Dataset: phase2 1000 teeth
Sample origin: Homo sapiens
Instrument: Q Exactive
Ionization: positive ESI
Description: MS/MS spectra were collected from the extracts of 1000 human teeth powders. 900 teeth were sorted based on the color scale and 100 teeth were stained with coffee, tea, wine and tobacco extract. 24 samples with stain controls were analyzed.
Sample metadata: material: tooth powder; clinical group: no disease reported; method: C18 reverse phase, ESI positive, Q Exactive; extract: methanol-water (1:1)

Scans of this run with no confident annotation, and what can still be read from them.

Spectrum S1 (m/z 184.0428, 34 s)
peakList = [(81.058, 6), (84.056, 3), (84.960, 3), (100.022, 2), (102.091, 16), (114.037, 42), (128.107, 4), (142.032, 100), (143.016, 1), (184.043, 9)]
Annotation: Ion C8H10NO2S+, likely [M+H]+ of C8H9NO2S; structure open. Estimated probability 0.81.
Fragment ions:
184.043 C8H10NO2S+ (precursor)
142.032 C6H8NOS+
114.037 C5H8NS+

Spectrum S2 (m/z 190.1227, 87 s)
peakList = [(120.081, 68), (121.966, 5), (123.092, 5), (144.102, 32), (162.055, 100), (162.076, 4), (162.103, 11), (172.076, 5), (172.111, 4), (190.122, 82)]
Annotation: Tentative composition C12H16NO+. This ion alone may not settle the call.

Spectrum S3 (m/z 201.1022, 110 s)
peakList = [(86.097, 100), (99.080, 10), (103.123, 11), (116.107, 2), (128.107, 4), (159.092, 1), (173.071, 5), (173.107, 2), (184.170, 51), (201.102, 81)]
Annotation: Tentative composition C12H13N2O+.

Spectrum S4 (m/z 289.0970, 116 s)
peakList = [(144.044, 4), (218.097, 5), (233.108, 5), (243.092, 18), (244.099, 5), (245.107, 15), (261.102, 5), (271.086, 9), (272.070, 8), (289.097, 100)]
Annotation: Ion C18H13N2O2+, likely [M+H]+ of C18H12N2O2; structure open. Estimated probability 0.77.
Structure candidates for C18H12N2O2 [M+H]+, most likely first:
O=C1OC(c2c[nH]c3ccccc23)c2[nH]c3ccccc3c21 (in silico) (0.07)
N=C1OC(=O)C(c2c[nH]c3ccccc23)=C1c1ccccc1 (in silico) (0.03)
not listed (0.90)
Fragment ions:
289.097 C18H13N2O2+ (precursor)
272.070 C18H10NO2+
271.086 C18H11N2O+
261.102 C17H13N2O+
245.107 C17H13N2+
244.099 C17H12N2+•
243.092 C17H11N2+
233.108 C16H13N2+
218.097 C16H12N+
144.044 C9H6NO+

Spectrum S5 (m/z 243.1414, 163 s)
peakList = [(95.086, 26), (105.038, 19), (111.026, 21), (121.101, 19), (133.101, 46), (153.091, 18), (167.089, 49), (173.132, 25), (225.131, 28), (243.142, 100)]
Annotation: Neutral losses: H2O to 225.131. Low-mass fragments fit 121.101 C9H13+, 95.086 C7H11+.

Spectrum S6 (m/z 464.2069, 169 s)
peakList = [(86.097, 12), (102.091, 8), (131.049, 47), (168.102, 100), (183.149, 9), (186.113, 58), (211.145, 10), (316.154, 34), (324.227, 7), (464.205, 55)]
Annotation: Low-mass fragments fit 102.091 C5H12NO+, 86.097 C5H12N+. Candidate ion formulas, none certain: C19H34N3O8S+ (score 0.22, explains 92%).

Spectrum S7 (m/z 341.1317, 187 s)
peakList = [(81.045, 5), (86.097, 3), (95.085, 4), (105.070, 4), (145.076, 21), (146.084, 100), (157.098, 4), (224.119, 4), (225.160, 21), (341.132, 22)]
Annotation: Candidate ion formulas, none certain: C19H21N2O2S+ (score 0.69, explains 75%). The first would be C19H20N2O2S as [M+H]+. Assuming C19H21N2O2S+: fragments: 157.098 C7H13N2O2+, 145.076 C9H9N2+, 81.045 C4H5N2+.

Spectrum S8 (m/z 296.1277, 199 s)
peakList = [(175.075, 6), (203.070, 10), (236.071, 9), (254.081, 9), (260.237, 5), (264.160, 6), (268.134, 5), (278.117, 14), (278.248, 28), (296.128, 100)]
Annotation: Ion C18H18NO3+, likely [M+H]+ of C18H17NO3; structure open. Estimated probability 0.84.
Structure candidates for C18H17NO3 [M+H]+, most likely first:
CC(C)c1ccc2c(c1)OC1(O)c3cccc(N)c3C(=O)C21 (0.44)
CC(C)c1ccc2c(c1)OC1c3cccc(N)c3C(=O)C21O (0.04)
not listed (0.52)
Fragment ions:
296.128 C18H18NO3+ (precursor)
278.117 C18H16NO2+
268.134 C17H18NO2+
254.081 C15H12NO3+
236.071 C15H10NO2+
203.070 C12H11O3+
175.075 C11H11O2+

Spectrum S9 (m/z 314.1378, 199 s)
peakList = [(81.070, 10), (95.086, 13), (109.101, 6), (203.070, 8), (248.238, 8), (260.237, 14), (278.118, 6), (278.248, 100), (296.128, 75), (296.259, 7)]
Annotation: Tentative composition C18H20NO4+. This ion alone may not settle the call. Much of the strong signal is not assigned to this ion.

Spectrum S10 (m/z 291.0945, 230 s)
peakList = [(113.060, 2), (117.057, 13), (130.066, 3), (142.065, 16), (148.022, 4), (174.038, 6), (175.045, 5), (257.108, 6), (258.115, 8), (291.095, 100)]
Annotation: Ion C18H15N2S+, likely [M+H]+ of C18H14N2S; structure open. Estimated probability 0.80.
Structure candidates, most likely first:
C(=Cc1ccc(C=Cc2ccncc2)s1)c1ccncc1 as [M+H]+ (0.29)
C[n+]1c(C=Cc2c[nH]c3ccccc23)sc2ccccc21 as [M]+ (0.13)
C[n+]1c(C=Cc2cc3ccccc3[nH]2)sc2ccccc21 as [M]+ (0.07)
not listed (0.51)
Fragment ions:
291.095 C18H15N2S+ (precursor)
258.115 C18H14N2+•
257.108 C18H13N2+
175.045 C10H9NS+•
174.038 C10H8NS+
148.022 C8H6NS+
142.065 C10H8N+
130.066 C9H8N+
117.057 C8H7N+•

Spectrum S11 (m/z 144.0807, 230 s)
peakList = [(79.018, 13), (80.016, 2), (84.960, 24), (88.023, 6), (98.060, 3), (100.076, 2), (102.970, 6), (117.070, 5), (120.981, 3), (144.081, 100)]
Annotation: Tentative composition C10H10N+. This spectrum alone may not be enough to confirm it.

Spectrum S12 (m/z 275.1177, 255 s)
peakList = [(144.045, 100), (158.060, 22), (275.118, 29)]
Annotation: Ion C18H15N2O+, likely [M+H]+ of C18H14N2O; structure open. Likely class: Indoles and derivatives. Estimated probability 0.88.
Structure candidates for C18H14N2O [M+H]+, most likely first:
3H-indol-6-yl-(5-methyl-1H-indol-2-yl)methanone, Cc1ccc2[nH]c(C(=O)c3ccc4c(c3)N=CC4)cc2c1 (0.24)
1H-isoindol-5-yl-(5-methyl-1H-indol-2-yl)methanone, Cc1ccc2[nH]c(C(=O)c3ccc4c(c3)C=NC4)cc2c1 (0.10)
1H-indol-6-yl-(5-methyl-1H-indol-2-yl)methanone, Cc1ccc2[nH]c(C(=O)c3ccc4cc[nH]c4c3)cc2c1 (0.03)
not listed (0.63)
Fragment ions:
275.118 C18H15N2O+ (precursor)
158.060 C10H8NO+
144.045 C9H6NO+

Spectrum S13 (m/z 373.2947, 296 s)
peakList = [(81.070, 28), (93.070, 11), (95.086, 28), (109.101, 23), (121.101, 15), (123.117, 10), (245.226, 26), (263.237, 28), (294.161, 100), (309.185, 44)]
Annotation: Tentative composition C21H41O5+. Estimated probability 0.86.
Fragment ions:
263.237 C18H31O+
245.226 C18H29+
123.117 C9H15+
121.101 C9H13+
109.101 C8H13+
95.086 C7H11+
93.070 C7H9+
81.070 C6H9+

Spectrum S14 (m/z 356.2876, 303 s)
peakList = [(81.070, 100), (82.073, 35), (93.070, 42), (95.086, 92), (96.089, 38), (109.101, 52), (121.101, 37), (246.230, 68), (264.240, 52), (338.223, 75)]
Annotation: Composition C21H39O4+; not identified further. The selected precursor is its M+1 isotope peak. Estimated probability 0.97.

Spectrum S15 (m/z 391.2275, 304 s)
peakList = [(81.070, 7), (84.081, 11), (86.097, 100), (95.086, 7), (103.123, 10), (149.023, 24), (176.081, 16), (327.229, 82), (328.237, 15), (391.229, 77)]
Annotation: Low-mass fragments fit 103.123 C5H15N2+, 95.086 C7H11+, 86.097 C5H12N+, 84.081 C5H10N+, 81.070 C6H9+. Commonly read as 86.097 (leucine or isoleucine immonium), though other structures fit.

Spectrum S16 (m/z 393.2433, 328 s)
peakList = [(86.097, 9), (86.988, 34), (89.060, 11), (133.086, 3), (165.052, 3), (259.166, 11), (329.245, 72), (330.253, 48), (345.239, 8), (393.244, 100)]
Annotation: Low-mass fragments fit 89.060 C4H9O2+, 86.097 C5H12N+.

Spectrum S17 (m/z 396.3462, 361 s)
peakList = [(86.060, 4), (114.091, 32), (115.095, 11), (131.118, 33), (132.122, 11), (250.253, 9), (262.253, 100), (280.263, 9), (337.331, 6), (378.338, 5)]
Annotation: Likely the lipid Cer 24:2;O2 (C24H45NO3, [M+H]+). Estimated probability 0.75.
Fragment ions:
378.338 C24H44NO2+
280.263 C18H34NO+
262.253 C18H32N+
250.253 C17H32N+
114.091 C6H12NO+

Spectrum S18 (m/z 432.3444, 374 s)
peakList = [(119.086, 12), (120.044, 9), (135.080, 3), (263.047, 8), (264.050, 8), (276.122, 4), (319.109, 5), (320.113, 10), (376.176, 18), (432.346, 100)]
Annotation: Low-mass fragments fit 135.080 C9H11O+, 119.086 C9H11+.

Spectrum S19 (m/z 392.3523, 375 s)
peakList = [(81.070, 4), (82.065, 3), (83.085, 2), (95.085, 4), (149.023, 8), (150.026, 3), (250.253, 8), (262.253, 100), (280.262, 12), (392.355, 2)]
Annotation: Tentative composition C25H46NO2+. Estimated probability 0.74.
Fragment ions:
392.355 C25H46NO2+ (precursor)
262.253 C18H32N+
250.253 C17H32N+

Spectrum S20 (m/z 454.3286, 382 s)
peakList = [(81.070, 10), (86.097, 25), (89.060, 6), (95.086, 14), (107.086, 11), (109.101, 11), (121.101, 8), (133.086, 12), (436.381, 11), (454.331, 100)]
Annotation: Low-mass fragments fit 133.086 C6H13O3+, 121.101 C9H13+, 109.101 C8H13+, 107.086 C8H11+, 95.086 C7H11+, 89.060 C4H9O2+, 86.097 C5H12N+, 81.070 C6H9+. Commonly read as 133.086 (polyethylene glycol unit), 89.060 (polyethylene glycol unit), 86.097 (leucine or isoleucine immonium), though other structures fit. Candidate ion formulas, none certain: C22H49NO6P+ (score 0.39, explains 75%).

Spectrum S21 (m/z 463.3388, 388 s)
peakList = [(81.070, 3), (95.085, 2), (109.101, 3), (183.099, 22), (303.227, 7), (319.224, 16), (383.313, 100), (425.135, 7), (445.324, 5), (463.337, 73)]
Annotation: No annotation.

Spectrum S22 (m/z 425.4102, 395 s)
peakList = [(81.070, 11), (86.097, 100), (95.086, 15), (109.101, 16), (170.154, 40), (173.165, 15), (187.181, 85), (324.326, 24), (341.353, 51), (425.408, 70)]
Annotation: Ion C26H53N2O2+, likely [M+H]+ of C26H52N2O2; structure open. Likely class: Fatty Acyls. Estimated probability 0.85.
Fragment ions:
425.408 C26H53N2O2+ (precursor)
341.353 C21H45N2O+
324.326 C21H42NO+
187.181 C10H23N2O+
173.165 C9H21N2O+
170.154 C10H20NO+
109.101 C8H13+
95.086 C7H11+
86.097 C5H12N+
81.070 C6H9+

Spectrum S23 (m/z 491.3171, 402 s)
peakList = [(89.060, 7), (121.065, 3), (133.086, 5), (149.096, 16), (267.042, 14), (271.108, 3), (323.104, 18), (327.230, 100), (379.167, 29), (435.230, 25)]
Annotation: Low-mass fragments fit 149.096 C10H13O+, 133.086 C6H13O3+, 89.060 C4H9O2+.

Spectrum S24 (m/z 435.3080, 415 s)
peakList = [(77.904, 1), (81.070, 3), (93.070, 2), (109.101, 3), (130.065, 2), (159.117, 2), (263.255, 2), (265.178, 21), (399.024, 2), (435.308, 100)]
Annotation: Tentative composition C24H44NaO5+. This ion alone may not settle the call. Estimated probability 0.57.
Fragment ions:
435.308 C24H44NaO5+ (precursor)
265.178 C14H26NaO3+
159.117 C12H15+
109.101 C8H13+
93.070 C7H9+
81.070 C6H9+
